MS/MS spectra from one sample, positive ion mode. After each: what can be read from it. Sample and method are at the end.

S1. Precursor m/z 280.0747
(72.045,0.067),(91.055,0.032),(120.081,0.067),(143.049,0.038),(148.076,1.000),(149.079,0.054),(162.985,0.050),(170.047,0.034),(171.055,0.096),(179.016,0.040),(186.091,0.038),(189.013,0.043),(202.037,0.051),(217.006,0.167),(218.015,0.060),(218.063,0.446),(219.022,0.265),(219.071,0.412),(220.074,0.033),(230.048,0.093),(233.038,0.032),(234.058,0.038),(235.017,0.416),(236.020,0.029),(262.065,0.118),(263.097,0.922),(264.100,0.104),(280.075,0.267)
Tentative composition C12H14N3O3S+. Confidence 0.75. tR 6.9 min.

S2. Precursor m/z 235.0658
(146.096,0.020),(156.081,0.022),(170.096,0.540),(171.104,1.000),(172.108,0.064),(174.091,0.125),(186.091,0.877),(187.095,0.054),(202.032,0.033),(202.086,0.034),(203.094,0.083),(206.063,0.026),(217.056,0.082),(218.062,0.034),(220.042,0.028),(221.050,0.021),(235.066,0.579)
Probably not a sample metabolite as such: calcium adduct ion, CaC6H17N3O2S+. Confidence 0.57. tR 3.5 min.

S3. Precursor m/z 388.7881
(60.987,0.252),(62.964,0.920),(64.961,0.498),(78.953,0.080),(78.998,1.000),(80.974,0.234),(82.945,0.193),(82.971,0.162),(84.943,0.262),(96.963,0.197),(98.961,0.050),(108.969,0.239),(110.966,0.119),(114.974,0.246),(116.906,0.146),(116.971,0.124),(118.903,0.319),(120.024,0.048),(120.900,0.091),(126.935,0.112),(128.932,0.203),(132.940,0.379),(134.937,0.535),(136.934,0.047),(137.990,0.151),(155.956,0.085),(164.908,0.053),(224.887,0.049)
Likely inorganic or metal-containing ion. Confidence 0.80. tR 2.6 min.

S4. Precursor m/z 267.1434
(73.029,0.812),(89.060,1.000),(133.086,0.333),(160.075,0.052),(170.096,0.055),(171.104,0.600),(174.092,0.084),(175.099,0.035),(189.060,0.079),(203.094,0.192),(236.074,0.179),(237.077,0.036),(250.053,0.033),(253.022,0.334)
Tentative composition C11H23O7+. This spectrum alone may not be enough to confirm it. Confidence 0.66. tR 5.9 min.

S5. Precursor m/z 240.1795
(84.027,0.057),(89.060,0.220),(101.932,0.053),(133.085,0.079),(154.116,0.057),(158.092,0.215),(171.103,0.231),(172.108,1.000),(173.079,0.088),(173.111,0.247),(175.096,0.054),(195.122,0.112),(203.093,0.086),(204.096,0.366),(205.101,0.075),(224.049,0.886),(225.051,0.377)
Tentative composition C10H26NO5+. tR 4.2 min.

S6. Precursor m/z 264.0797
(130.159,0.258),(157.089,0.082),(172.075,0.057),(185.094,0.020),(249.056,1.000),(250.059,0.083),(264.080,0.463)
C12H14N3O2S+; most likely C12H13N3O2S as [M+H]+. No structure assigned. Class: Naphthalenes. Confidence 0.74. tR 6.6 min.
Candidates for C12H13N3O2S [M+H]+, with the chance of each: CN(C)c1cccc2c(S(=O)(=O)N=N)cccc12 (in silico) 0.13 | other 0.87

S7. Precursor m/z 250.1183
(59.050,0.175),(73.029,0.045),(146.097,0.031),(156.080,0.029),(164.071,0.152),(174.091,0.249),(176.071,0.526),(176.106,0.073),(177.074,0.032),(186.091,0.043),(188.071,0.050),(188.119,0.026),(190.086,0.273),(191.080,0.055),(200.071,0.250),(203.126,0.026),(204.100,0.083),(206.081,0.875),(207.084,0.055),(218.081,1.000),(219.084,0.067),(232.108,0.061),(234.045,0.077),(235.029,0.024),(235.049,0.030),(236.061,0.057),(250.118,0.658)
C12H16N3O3+; most likely C12H15N3O3 as [M+H]+. No structure assigned. Confidence 0.88. tR 7.2 min.

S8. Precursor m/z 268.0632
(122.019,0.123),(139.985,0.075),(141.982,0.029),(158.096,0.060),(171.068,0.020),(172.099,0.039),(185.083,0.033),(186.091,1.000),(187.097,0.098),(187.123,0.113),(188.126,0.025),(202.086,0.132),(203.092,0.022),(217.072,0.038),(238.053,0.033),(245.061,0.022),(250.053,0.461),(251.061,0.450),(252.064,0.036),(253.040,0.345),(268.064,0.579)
C12H14NO4S+; most likely C12H13NO4S as [M+H]+. No structure assigned. Class: Naphthalenes. Confidence 0.78. tR 2.0 min.
Candidates for C12H13NO4S [M+H]+, with the chance of each: 5-(dimethylamino)-1-hydroxynaphthalene-2-sulfonic acid, CN(C)c1cccc2c(O)c(S(=O)(=O)O)ccc12 0.34 | 6-(dimethylamino)-4-hydroxynaphthalene-2-sulfonic acid, CN(C)c1ccc2cc(S(=O)(=O)O)cc(O)c2c1 0.03 | other 0.63

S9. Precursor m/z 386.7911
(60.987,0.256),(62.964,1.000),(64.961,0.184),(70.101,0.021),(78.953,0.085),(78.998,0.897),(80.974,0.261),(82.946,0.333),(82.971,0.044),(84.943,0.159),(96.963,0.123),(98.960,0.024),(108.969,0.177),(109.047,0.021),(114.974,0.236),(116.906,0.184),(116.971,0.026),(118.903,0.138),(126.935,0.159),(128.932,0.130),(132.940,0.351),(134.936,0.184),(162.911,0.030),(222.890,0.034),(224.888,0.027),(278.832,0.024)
Likely inorganic or metal-containing ion. Confidence 0.80. tR 2.7 min.

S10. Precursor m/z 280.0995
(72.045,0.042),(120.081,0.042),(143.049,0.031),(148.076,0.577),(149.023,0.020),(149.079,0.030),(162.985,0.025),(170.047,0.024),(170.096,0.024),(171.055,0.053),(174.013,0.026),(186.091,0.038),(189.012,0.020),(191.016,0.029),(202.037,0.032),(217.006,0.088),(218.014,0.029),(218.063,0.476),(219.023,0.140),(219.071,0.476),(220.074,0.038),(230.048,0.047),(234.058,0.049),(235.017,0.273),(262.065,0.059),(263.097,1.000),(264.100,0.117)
C14H18NO3S+; most likely C14H17NO3S as [M+H]+. No structure assigned. This scan alone may not settle the call. Confidence 0.81. tR 6.9 min.

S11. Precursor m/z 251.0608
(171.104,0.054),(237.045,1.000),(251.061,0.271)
Tentative composition C10H11N4O2S+. Confidence 0.56. tR 1.8 min.

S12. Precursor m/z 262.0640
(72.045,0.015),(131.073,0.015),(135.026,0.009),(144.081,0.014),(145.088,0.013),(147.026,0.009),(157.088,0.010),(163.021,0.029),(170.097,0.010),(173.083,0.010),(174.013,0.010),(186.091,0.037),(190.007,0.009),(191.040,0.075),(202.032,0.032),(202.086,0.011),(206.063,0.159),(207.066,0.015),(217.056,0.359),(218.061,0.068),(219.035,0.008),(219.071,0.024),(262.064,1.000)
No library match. Tentative formulas, best first: C12H12N3O2S+, score 0.78. If right, neutral C12H11N3O2S, [M+H]+. tR 6.7 min.

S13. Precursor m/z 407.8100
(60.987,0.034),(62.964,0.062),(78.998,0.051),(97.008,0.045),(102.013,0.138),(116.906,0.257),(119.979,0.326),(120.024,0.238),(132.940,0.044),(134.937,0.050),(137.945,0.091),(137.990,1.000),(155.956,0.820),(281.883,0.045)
Likely inorganic or metal-containing ion. Confidence 0.80. tR 3.1 min.

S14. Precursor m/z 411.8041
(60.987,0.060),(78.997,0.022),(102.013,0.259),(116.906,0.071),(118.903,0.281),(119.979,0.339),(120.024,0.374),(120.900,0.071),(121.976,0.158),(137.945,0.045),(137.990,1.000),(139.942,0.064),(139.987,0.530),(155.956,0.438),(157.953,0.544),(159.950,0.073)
Likely inorganic or metal-containing ion. Confidence 0.80. tR 3.4 min.

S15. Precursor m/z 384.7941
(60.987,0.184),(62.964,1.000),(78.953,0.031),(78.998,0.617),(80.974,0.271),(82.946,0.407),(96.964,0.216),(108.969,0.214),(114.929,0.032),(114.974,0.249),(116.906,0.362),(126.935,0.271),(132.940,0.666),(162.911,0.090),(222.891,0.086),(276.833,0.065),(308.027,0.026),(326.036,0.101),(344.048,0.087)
Likely inorganic or metal-containing ion. Confidence 0.80. tR 2.7 min.

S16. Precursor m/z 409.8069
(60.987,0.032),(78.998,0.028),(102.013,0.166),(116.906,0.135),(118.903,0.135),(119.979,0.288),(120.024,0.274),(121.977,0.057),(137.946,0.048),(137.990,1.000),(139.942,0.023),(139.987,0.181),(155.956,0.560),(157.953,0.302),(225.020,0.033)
Likely inorganic or metal-containing ion. Confidence 0.80. tR 2.7 min.

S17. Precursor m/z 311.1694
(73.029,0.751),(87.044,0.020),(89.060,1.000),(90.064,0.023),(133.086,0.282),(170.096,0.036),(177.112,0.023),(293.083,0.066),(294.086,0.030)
[M+H]+ of C13H26O8, probably O=COCCOCCOCCOCCOCCOCCO. Class: Carboxylic acids and derivatives. Confidence 0.71. tR 5.9 min.
Candidates for C13H26O8 [M+H]+, with the chance of each: O=COCCOCCOCCOCCOCCOCCO 0.71 | O=C(O)CCOCCOCCOCCOCCOCCO 0.03 | other 0.26

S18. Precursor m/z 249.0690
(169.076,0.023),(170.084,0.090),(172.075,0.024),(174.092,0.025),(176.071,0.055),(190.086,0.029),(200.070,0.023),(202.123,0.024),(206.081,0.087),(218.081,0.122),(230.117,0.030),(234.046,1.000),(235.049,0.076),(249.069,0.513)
C12H13N2O2S+; most likely C12H12N2O2S as [M+H]+. No structure assigned. Confidence 0.89. tR 7.3 min.

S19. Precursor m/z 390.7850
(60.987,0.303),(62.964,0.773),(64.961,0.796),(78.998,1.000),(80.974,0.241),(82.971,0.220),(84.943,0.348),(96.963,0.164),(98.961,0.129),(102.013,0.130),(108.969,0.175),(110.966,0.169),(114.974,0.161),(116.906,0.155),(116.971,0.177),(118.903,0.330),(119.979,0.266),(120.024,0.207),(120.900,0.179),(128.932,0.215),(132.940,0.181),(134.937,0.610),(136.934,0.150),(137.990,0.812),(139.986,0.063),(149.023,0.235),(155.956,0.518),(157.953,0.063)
Likely inorganic or metal-containing ion. Confidence 0.80. tR 2.9 min.

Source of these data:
Source given for the study: environmental samples
Sample metadata: method: carbonyl derivatization
Title: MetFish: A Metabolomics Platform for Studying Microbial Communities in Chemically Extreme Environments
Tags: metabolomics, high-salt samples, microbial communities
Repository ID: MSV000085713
